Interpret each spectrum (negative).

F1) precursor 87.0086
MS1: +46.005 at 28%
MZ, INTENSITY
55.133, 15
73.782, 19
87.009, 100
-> Composition C3H3O3-; not identified further. Possibly formed in the source. It comes off at 0.1 min. CE 60.

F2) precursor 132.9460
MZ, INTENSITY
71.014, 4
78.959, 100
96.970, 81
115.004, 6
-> Losses from the precursor: HCl to 96.970. Formula: undetermined. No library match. The spectrum may be mixed. It comes off at 0.1 min. CE 60.

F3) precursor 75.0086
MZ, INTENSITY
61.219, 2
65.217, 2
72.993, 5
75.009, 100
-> Composition C2H3O3-; not identified further. This scan alone may not settle the call. It comes off at 0.1 min. CE 60.

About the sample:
MS platform: Thermo Q Exactive Orbitrap
Run details: run type: pooled QC; method: negative mode; chromatography: Reversed phase; ACQUITY UPLC BEH C18 (100 x 2.1mm,1.7um); material: Plant
Dataset: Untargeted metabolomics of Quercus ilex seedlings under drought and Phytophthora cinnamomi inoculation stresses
